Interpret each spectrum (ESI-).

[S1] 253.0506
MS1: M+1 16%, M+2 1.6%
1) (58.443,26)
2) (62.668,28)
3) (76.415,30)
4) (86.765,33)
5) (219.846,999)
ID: Best ion formula, uncertain: C15H9O4-. This scan alone may not settle the call. Some main peaks are unassigned, so the spectrum may be mixed. Observed at 4.2 min. CE 30.

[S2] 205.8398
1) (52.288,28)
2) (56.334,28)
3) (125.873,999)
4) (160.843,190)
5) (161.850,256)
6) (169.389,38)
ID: Likely inorganic or metal-containing ion. Observed at 4.5 min. CE 30.

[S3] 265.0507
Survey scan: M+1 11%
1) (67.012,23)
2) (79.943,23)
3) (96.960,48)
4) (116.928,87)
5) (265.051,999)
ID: Likely inorganic or metal-containing ion. Observed at 4.8 min. CE 30.

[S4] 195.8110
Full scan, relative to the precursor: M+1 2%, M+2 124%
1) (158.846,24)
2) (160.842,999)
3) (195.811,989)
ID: Likely inorganic or metal-containing ion. Observed at 4.8 min. CE 30.

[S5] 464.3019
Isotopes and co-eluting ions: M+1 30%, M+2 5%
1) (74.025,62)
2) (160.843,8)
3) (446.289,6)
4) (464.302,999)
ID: [M-H]- of C26H43NO6; a weak lead is glycocholic acid, CC(CCC(=O)NCC(=O)O)C1CCC2C3C(O)CC4CC(O)CCC4(C)C3CC(O)C12C or something close to it. Observed at 4.5 min. CE 30.
Structure candidates for C26H43NO6 [M-H]-, most likely first: glycocholic acid, CC(CCC(=O)NCC(=O)O)C1CCC2C3C(O)CC4CC(O)CCC4(C)C3CC(O)C12C, p=0.37; CC(CCC(=O)NCC(=O)O)C1CCC2C3CC(O)C4CC(O)CCC4(C)C3CC(O)C12C, p=0.11; CC(CCC(=O)NCC(=O)O)C1CCC2C3CC(O)C4C(O)CCCC4(C)C3CC(O)C12C, p=0.10; CC(CCC(=O)NCC(=O)O)C1CCC2C3(O)CCC4CC(O)CCC4(C)C3CC(O)C12C, p=0.07; glycohyocholic acid, CC(CCC(=O)NCC(=O)O)C1CCC2C3C(O)C(O)C4CC(O)CCC4(C)C3CCC12C, p=0.06; other, p=0.29

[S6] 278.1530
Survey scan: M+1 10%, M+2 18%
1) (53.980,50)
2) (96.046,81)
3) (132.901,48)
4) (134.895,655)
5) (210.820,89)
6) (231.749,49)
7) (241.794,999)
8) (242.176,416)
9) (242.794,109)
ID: The ion is C13H25ClNO3-. This ion alone may not settle the call. Some main peaks are unassigned, so the spectrum may be mixed. Observed at 4.5 min. CE 30.

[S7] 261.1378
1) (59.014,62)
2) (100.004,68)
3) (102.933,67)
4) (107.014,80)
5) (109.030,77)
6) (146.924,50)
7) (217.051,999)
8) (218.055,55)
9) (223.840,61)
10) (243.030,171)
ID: Small ions: 59.014 C2H3O2-. The spectrum may be mixed. Observed at 4.2 min. CE 30.

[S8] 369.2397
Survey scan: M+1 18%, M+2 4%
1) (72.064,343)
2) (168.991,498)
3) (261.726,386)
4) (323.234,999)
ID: Best ion formula, uncertain: C19H33N2O5-. Observed at 4.3 min. CE 30.

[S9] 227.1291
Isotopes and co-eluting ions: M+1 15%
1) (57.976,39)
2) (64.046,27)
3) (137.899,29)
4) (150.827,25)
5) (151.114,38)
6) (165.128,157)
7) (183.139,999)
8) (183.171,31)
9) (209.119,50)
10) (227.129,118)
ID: Tentatively the lipid FA 12:2;O2 (C12H20O4, [M-H]-). Observed at 4.5 min. CE 30.

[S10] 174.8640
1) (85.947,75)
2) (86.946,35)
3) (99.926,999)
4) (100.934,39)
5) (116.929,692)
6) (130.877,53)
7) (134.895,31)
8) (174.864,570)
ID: Likely inorganic or metal-containing ion. Observed at 5.1 min. CE 30.

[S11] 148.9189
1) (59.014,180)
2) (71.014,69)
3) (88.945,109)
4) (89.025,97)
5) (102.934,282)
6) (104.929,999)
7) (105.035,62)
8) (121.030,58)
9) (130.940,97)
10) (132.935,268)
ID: Likely inorganic or metal-containing ion. The spectrum may be mixed. Observed at 4.6 min. CE 30.

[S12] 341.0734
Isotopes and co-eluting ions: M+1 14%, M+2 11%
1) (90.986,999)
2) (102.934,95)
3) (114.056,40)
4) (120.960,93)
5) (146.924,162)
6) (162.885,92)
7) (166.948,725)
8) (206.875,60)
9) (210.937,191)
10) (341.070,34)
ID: Likely inorganic or metal-containing ion. Observed at 4.5 min. CE 30.

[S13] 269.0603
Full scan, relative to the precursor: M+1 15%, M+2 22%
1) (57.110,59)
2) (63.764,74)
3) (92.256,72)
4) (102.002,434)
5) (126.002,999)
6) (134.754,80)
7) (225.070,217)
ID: Likely formula C11H14N2O4S ([M-H]-, ion C11H13N2O4S-). Observed at 4.3 min. CE 30.

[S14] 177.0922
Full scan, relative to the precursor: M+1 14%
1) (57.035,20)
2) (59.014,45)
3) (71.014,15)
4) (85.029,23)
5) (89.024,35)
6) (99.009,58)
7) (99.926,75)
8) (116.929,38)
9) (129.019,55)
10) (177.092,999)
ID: Likely formula C11H14O2 ([M-H]-, ion C11H13O2-). Observed at 5.0 min. CE 30.

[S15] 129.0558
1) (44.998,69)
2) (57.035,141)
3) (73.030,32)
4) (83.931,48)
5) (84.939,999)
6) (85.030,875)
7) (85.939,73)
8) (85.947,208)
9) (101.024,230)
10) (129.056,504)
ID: The ion is C6H9O3-. The spectrum may be mixed. Observed at 5.1 min. CE 30.

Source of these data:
Organism or sample type: Lacticaseibacillus casei
Instrument: Thermo Orbitrap Exploris 120
This injection: method: negative ion mode, reversed phase; treatment: hydrogen peroxide oxidative stress; medium: MRS; time: 2 hours; dose: 1.5 mM; genotype: wild type; material: bacterial cells
Study: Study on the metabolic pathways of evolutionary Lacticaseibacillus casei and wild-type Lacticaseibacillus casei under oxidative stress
